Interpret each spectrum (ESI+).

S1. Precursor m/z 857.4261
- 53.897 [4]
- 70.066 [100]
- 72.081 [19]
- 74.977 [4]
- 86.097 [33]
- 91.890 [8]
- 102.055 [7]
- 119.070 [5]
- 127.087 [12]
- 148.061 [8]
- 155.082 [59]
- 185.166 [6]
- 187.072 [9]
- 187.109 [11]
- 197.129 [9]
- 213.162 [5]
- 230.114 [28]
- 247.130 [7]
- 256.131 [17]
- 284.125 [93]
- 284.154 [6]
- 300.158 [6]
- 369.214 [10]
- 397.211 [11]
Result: Small ions: 155.082 C7H11N2O2+, 127.087 C6H11N2O+, 102.055 C4H8NO2+, 86.097 C5H12N+, 72.081 C4H10N+, 70.066 C4H8N+. Often a marker: 86.097 (leucine or isoleucine immonium), 70.066 (proline immonium); isomers are possible. Formula: undetermined. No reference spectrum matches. tR 5.5 min.

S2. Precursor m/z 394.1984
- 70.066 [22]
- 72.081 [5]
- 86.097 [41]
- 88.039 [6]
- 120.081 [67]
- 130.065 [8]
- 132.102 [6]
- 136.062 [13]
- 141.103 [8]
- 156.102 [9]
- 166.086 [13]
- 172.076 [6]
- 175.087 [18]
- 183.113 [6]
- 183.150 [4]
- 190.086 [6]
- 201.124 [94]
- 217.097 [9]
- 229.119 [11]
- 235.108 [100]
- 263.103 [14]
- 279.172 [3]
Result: C19H28N3O6+; most likely C19H27N3O6 as [M+H]+. No structure assigned. tR 5.7 min.
Structure candidates for C19H27N3O6 [M+H]+, most likely first: Asp-Phe-Ile, CCC(C)C(NC(=O)C(Cc1ccccc1)NC(=O)C(N)CC(=O)O)C(=O)O (0.17); Asp-Ile-Phe, CCC(C)C(NC(=O)C(N)CC(=O)O)C(=O)NC(Cc1ccccc1)C(=O)O (0.04); other (0.79)
Annotated peaks: 70.066: C4H8N+; 72.081: C4H10N+; 86.097: C5H12N+; 88.039: C3H6NO2+; 120.081: C8H10N+; 130.065: C9H8N+; 132.102: C6H14NO2+; 141.103: C7H13N2O+; 156.102: C8H14NO2+; 166.086: C9H12NO2+; 172.076: C11H10NO+; 175.087: C10H11N2O+; 183.113: C9H15N2O2+; 190.086: C11H12NO2+; 201.124: C9H17N2O3+; 217.097: C12H13N2O2+; 229.119: C10H17N2O4+; 235.108: C12H15N2O3+; 263.103: C13H15N2O4+

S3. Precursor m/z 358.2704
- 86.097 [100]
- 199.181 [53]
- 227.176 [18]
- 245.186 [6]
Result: C18H36N3O4+; most likely C18H35N3O4 as [M+H]+. No structure assigned. tR 5.5 min.
Structure candidates for C18H35N3O4 [M+H]+, most likely first: Leu-leu-leu, CC(C)CC(N)C(=O)NC(CC(C)C)C(=O)NC(CC(C)C)C(=O)O (0.15); Ile-Ile-Ile, CCC(C)C(N)C(=O)NC(C(=O)NC(C(=O)O)C(C)CC)C(C)CC (0.04); other (0.81)
Annotated peaks: 86.097: C5H12N+; 199.181: C11H23N2O+; 227.176: C12H23N2O2+; 245.186: C12H25N2O3+

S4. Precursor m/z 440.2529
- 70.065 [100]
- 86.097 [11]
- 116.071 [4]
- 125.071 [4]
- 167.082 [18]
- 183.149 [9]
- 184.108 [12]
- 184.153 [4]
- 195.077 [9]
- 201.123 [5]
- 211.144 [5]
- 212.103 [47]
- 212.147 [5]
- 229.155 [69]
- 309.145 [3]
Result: Small ions: 167.082 C8H11N2O2+, 86.097 C5H12N+, 70.065 C4H8N+. Often a marker: 70.065 (proline immonium); isomers are possible. Formula: undetermined. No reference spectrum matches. tR 5.7 min.

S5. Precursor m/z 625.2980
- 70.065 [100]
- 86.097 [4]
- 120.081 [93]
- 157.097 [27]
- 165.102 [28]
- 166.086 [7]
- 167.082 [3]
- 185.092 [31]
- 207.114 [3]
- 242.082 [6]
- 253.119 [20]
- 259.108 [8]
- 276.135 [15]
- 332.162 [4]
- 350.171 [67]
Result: Tentatively NC(=O)CCC(NC(=O)C(N)Cc1ccccc1)C(=O)N1CCCC1C(=O)NC(CO)C(=O)NC(Cc1ccccc1)C(=O)O or a related isomer (C31H40N6O8, [M+H]+). Likely class: Carboxylic acids and derivatives. tR 5.6 min.
Structure candidates for C31H40N6O8 [M+H]+, most likely first: NC(=O)CCC(NC(=O)C(N)Cc1ccccc1)C(=O)N1CCCC1C(=O)NC(CO)C(=O)NC(Cc1ccccc1)C(=O)O (0.62); other (0.38)
Annotated peaks: 70.065: C4H8N+; 86.097: C5H12N+; 120.081: C8H10N+; 157.097: C7H13N2O2+; 165.102: C9H13N2O+; 166.086: C9H12NO2+; 185.092: C8H13N2O3+; 242.082: C14H12NO3+; 253.119: C12H17N2O4+; 259.108: C14H15N2O3+; 276.135: C14H18N3O3+; 350.171: C17H24N3O5+

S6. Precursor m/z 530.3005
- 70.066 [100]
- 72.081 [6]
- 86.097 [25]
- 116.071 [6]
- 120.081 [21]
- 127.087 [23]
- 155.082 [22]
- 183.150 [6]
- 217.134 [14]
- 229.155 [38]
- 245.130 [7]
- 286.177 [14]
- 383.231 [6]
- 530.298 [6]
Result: Tentatively CCC(C)C(NC(=O)C1CCCN1C(=O)CNC(=O)C1CCCN1C(=O)C(N)Cc1ccccc1)C(=O)O or a related isomer (C27H39N5O6, [M+H]+). Likely class: Polypeptides. tR 5.7 min.
Structure candidates for C27H39N5O6 [M+H]+, most likely first: CCC(C)C(NC(=O)C1CCCN1C(=O)CNC(=O)C1CCCN1C(=O)C(N)Cc1ccccc1)C(=O)O (0.40); CC(C)CC(NC(=O)C1CCCN1C(=O)CNC(=O)C1CCCN1C(=O)C(N)Cc1ccccc1)C(=O)O (in silico) (0.04); other (0.56)
Annotated peaks: 70.066: C4H8N+; 72.081: C4H10N+; 86.097: C5H12N+; 116.071: C5H10NO2+; 120.081: C8H10N+; 127.087: C6H11N2O+; 155.082: C7H11N2O2+; 183.150: C10H19N2O+; 217.134: C13H17N2O+; 229.155: C11H21N2O3+; 286.177: C13H24N3O4+; 530.298: precursor

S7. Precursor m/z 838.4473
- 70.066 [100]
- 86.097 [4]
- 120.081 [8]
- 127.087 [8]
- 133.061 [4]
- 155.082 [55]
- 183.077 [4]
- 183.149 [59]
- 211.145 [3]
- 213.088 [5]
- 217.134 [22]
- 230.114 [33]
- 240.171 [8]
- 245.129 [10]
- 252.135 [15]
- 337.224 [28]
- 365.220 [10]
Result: Tentatively CCC(C)C(NC(=O)C1CCCN1C(=O)CNC(=O)C1CCCN1C(=O)C(Cc1ccccc1)NC(=O)C1CCCN1)C(=O)N1CCCC1C(=O)NC(CC(N)=O)C(=O)O or a related isomer (C41H59N9O10, [M+H]+). tR 5.8 min.
Structure candidates for C41H59N9O10 [M+H]+, most likely first: CCC(C)C(NC(=O)C1CCCN1C(=O)CNC(=O)C1CCCN1C(=O)C(Cc1ccccc1)NC(=O)C1CCCN1)C(=O)N1CCCC1C(=O)NC(CC(N)=O)C(=O)O (0.42); CC(C)CC(NC(=O)C1CCCN1C(=O)CNC(=O)C1CCCN1C(=O)C(Cc1ccccc1)NC(=O)C1CCCN1)C(=O)N1CCCC1C(=O)NC(CC(N)=O)C(=O)O (in silico) (0.03); other (0.55)
Annotated peaks: 70.066: C4H8N+; 86.097: C5H12N+; 120.081: C8H10N+; 127.087: C6H11N2O+; 155.082: C7H11N2O2+; 183.149: C10H19N2O+; 217.134: C13H17N2O+; 230.114: C9H16N3O4+; 240.171: C12H22N3O2+; 245.129: C14H17N2O2+; 252.135: C12H18N3O3+; 337.224: C17H29N4O3+

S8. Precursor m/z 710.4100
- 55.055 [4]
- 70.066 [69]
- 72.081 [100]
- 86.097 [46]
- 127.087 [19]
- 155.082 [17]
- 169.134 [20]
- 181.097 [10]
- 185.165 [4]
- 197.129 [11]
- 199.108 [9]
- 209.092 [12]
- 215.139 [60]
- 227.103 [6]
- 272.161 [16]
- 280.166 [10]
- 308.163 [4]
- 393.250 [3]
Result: [M+H]+ of C33H55N7O10; probably CC(C)CC(NC(=O)C(NC(=O)C1CCCN1C(=O)C(N)CCC(=O)O)C(C)C)C(=O)NCC(=O)N1CCCC1C(=O)NC(C(=O)O)C(C)C or a near isomer. tR 5.6 min.
Structure candidates for C33H55N7O10 [M+H]+, most likely first: CC(C)CC(NC(=O)C(NC(=O)C1CCCN1C(=O)C(N)CCC(=O)O)C(C)C)C(=O)NCC(=O)N1CCCC1C(=O)NC(C(=O)O)C(C)C (0.74); other (0.26)
Annotated peaks: 70.066: C4H8N+; 72.081: C4H10N+; 86.097: C5H12N+; 127.087: C6H11N2O+; 155.082: C7H11N2O2+; 169.134: C9H17N2O+; 181.097: C9H13N2O2+; 185.165: C10H21N2O+; 197.129: C10H17N2O2+; 199.108: C9H15N2O3+; 209.092: C10H13N2O3+; 215.139: C10H19N2O3+; 227.103: C10H15N2O4+; 272.161: C12H22N3O4+; 280.166: C14H22N3O3+; 308.163: C16H18N7+

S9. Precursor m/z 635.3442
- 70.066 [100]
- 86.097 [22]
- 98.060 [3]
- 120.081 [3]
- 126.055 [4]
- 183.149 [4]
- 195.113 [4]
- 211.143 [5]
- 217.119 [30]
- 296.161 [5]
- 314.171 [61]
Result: Best ion formula, uncertain: C30H47N6O9+. tR 5.6 min.
Annotated peaks: 70.066: C4H8N+; 86.097: C5H12N+; 183.149: C10H19N2O+; 211.143: C11H19N2O2+; 217.119: C9H17N2O4+; 296.161: C14H22N3O4+; 314.171: C14H24N3O5+

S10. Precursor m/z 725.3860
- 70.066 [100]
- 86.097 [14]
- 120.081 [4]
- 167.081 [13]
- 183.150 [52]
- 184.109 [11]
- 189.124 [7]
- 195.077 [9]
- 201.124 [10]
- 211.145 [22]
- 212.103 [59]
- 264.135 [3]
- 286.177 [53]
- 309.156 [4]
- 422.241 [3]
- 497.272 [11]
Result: Best ion formula, uncertain: C32H53N8O11+. tR 5.5 min.
Annotated peaks: 70.066: C4H8N+; 86.097: C5H12N+; 167.081: C8H11N2O2+; 183.150: C10H19N2O+; 184.109: C8H14N3O2+; 189.124: C8H17N2O3+; 195.077: C9H11N2O3+; 201.124: C9H17N2O3+; 211.145: C11H19N2O2+; 212.103: C9H14N3O3+; 286.177: C13H24N3O4+

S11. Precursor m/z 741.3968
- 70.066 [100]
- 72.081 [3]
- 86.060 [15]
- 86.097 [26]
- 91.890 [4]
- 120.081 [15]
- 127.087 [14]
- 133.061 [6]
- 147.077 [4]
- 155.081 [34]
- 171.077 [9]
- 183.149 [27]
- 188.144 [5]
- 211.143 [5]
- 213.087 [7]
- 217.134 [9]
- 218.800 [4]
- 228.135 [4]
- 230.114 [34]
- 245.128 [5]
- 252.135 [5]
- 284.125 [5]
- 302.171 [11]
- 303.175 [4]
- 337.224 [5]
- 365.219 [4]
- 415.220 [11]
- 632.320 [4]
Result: C36H53N8O9+; most likely C36H52N8O9 as [M+H]+. No structure assigned. This scan alone may not settle the call. tR 5.6 min.
Structure candidates for C36H52N8O9 [M+H]+, most likely first: CCC(C)C(NC(=O)C1CCCN1C(=O)CNC(=O)C1CCCN1C(=O)C(N)Cc1ccccc1)C(=O)N1CCCC1C(=O)NC(CC(N)=O)C(=O)O (0.28); other (0.72)
Annotated peaks: 70.066: C4H8N+; 86.060: C4H8NO+; 86.097: C5H12N+; 120.081: C8H10N+; 127.087: C6H11N2O+; 133.061: C4H9N2O3+; 155.081: C7H11N2O2+; 171.077: C7H11N2O3+; 183.149: C10H19N2O+; 188.144: C13H18N+; 213.087: C9H13N2O4+; 217.134: C13H17N2O+; 228.135: C10H18N3O3+; 230.114: C9H16N3O4+; 245.128: C14H17N2O2+; 252.135: C12H18N3O3+; 302.171: C13H24N3O5+; 337.224: C17H29N4O3+

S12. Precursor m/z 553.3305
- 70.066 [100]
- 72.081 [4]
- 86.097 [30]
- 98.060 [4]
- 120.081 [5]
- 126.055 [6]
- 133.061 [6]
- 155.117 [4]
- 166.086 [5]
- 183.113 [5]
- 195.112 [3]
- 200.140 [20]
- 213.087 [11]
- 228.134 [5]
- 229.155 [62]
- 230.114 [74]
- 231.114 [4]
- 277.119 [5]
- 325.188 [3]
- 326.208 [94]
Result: Small ions: 126.055 C6H8NO2+, 86.097 C5H12N+, 70.066 C4H8N+. Often a marker: 86.097 (leucine or isoleucine immonium), 70.066 (proline immonium); isomers are possible. Formula: undetermined. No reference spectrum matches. tR 5.7 min.

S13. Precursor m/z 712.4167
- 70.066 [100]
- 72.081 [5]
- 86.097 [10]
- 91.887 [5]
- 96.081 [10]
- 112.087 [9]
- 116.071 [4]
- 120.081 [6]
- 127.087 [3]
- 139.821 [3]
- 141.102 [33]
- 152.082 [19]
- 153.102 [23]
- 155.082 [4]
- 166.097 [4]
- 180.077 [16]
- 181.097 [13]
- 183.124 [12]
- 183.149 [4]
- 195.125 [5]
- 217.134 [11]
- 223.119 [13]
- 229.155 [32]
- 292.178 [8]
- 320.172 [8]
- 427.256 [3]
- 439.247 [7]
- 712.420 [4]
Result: Small ions: 153.102 C8H13N2O+, 152.082 C7H10N3O+, 141.102 C7H13N2O+, 120.081 C8H10N+, 112.087 C5H10N3+, 96.081 C6H10N+, 86.097 C5H12N+, 72.081 C4H10N+, 70.066 C4H8N+. Often a marker: 70.066 (proline immonium); isomers are possible. Formula: undetermined. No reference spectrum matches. tR 5.8 min.

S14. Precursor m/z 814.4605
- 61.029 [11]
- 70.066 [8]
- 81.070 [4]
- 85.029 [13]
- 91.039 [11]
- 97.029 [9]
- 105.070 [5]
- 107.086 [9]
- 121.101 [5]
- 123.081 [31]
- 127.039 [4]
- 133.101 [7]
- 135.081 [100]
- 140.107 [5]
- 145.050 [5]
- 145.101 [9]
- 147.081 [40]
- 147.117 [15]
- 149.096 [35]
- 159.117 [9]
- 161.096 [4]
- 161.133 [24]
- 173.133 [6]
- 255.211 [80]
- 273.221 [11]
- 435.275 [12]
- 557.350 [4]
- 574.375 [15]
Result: Small ions: 173.133 C13H17+, 161.133 C12H17+, 159.117 C12H15+, 149.096 C10H13O+, 147.117 C11H15+, 145.101 C11H13+, 135.081 C9H11O+, 133.101 C10H13+, 123.081 C8H11O+, 107.086 C8H11+, 105.070 C8H9+, 97.029 C5H5O2+, 91.039 C3H7O3+, 85.029 C4H5O2+, 70.066 C4H8N+, 61.029 C2H5O2+. Formula: undetermined. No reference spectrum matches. tR 5.8 min.

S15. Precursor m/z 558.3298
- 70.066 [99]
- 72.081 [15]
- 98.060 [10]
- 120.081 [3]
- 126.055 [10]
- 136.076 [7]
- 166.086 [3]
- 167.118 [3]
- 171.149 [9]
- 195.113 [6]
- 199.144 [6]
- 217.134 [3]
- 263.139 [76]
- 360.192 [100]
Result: [M+H]+ of C29H43N5O6; probably CC(C)C(N)C(=O)NC(C(=O)N1CCCC1C(=O)N1CCCC1C(=O)NC(Cc1ccccc1)C(=O)O)C(C)C or a near isomer. tR 5.7 min.
Structure candidates for C29H43N5O6 [M+H]+, most likely first: CC(C)C(N)C(=O)NC(C(=O)N1CCCC1C(=O)N1CCCC1C(=O)NC(Cc1ccccc1)C(=O)O)C(C)C (0.77); other (0.23)
Annotated peaks: 70.066: C4H8N+; 72.081: C4H10N+; 98.060: C5H8NO+; 126.055: C6H8NO2+; 136.076: C8H10NO+; 171.149: C9H19N2O+; 195.113: C10H15N2O2+; 199.144: C10H19N2O2+; 263.139: C14H19N2O3+; 360.192: C19H26N3O4+

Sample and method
Source given for the study: 818|Bacteroides thetaiotaomicron
Instrument: Q Exactive
Study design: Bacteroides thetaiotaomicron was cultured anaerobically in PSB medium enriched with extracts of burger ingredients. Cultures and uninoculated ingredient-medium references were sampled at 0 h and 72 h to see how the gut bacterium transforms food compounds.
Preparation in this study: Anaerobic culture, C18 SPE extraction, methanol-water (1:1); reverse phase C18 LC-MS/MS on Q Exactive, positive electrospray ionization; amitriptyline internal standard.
Sample metadata: extract: C18 SPE, methanol-water (1:1); time: 72 h; treatment: Tomato extract; medium: PSB; method: C18 reverse phase, positive mode, Q Exactive
Dataset: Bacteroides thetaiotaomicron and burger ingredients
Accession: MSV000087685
